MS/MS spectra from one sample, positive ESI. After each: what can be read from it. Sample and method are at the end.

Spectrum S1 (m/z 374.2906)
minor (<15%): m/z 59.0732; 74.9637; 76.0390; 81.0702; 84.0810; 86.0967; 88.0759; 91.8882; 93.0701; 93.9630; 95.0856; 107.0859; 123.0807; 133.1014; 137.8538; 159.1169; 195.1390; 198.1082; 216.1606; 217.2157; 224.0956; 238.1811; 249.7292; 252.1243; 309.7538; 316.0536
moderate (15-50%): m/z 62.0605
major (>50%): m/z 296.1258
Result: Best ion formula, uncertain: C20H40NO5+. This scan alone may not settle the call. Much of the strong signal is not assigned to this ion. RT = 209 s

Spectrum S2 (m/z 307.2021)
minor (<15%): m/z 60.0813; 73.0652 [C4H9O+]; 81.0700; 87.1000; 91.0543 [C7H7+]; 91.8874; 91.8898; 99.0442 [C5H7O2+]; 109.0648; 121.0844; 126.1280 [C8H16N+]; 127.0389; 147.0442 [C9H7O2+]; 147.0807 [C10H11O+]; 161.1367; 165.0913 [C10H13O2+]; 186.0920; 230.0815; 232.0965; 233.1653 [C14H21N2O+]; 249.1119; 273.1855; 307.2019 [precursor]
moderate (15-50%): m/z 85.0285 [C4H5O2+]; 159.0653; 160.1333 [C8H18NO2+]
major (>50%): m/z 86.0965 [C5H12N+]; 120.0810 [C8H10N+]
Result: Best ion formula, uncertain: C17H27N2O3+. Likely class: Carboxylic acids and derivatives. RT = 200 s

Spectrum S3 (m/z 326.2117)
minor (<15%): m/z 79.0544; 106.0733; 125.0964; 168.1020 [C9H14NO2+]; 182.1180 [C10H16NO2+]; 273.1848; 291.1951
major (>50%): m/z 105.0700 [C8H9+]; 326.2115 [precursor]
Result: Best ion formula, uncertain: C21H28NO2+. RT = 201 s

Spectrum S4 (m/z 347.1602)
minor (<15%): m/z 180.1021 [C10H14NO2+]; 194.0817; 222.1124; 223.1204; 224.1286 [C12H18NO3+]; 227.0816 [C13H11N2O2+]; 227.1181 [C14H15N2O+]; 238.0862; 240.0893; 241.0975 [C14H13N2O2+]; 242.1055; 266.0812; 268.0845; 283.1077 [C16H15N2O3+]; 284.1107; 285.1235; 302.1220; 303.1346 [C16H19N2O4+]
moderate (15-50%): m/z 256.1165; 257.1288 [C15H17N2O2+]; 301.1184 [C16H17N2O4+]
major (>50%): m/z 255.1129 [C15H15N2O2+]
Result: Likely formula C18H22N2O5 ([M+H]+, ion C18H23N2O5+). RT = 203 s

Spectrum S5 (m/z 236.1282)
minor (<15%): m/z 59.0496 [C3H7O+]; 121.0843; 163.0948; 190.0864; 194.1180 [C11H16NO2+]
moderate (15-50%): m/z 162.0914 [C10H12NO+]
major (>50%): m/z 120.0810 [C8H10N+ phenylalanine immonium]
Result: [M+H]+ of C13H17NO3, probably ethyl 2-acetamido-3-phenylpropanoate, CCOC(=O)C(Cc1ccccc1)NC(C)=O. Likely class: Carboxylic acids and derivatives. RT = 213 s.
Ranked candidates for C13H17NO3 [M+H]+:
0.80 ethyl 2-acetamido-3-phenylpropanoate, CCOC(=O)C(Cc1ccccc1)NC(C)=O
0.20 other

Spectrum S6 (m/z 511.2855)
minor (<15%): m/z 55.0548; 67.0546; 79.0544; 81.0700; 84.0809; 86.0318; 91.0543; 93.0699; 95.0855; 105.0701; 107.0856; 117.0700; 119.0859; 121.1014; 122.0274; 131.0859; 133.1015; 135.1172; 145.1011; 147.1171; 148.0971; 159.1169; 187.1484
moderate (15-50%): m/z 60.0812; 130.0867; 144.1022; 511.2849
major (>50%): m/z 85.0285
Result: By mass alone: 145.1011 C11H13+, 144.1022 C7H14NO2+, 133.1015 C10H13+, 131.0859 C10H11+, 130.0867 C6H12NO2+, 119.0859 C9H11+, 117.0700 C9H9+, 105.0701 C8H9+, 93.0699 C7H9+, 91.0543 C7H7+, 85.0285 C4H5O2+, 84.0809 C5H10N+, 81.0700 C6H9+, 79.0544 C6H7+, 67.0546 C5H7+, 60.0812 C3H10N+. Tentative formulas, best first: C22H43N2O11+ 0.22. RT = 213 s

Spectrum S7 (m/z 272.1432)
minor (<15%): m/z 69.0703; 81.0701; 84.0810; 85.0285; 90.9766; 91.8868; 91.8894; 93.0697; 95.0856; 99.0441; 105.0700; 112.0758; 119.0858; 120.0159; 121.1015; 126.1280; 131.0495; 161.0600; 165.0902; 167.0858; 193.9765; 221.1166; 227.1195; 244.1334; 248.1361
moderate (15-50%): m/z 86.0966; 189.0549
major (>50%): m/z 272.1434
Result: Best ion formula, uncertain: C20H18N+. This ion alone may not settle the call. RT = 210 s

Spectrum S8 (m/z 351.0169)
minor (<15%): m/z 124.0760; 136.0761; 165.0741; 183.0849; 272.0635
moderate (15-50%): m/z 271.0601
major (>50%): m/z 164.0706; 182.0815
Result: Precursor loses SO3 to 271.0601. By mass alone: 136.0761 C8H10NO+, 124.0760 C7H10NO+. RT = 197 s
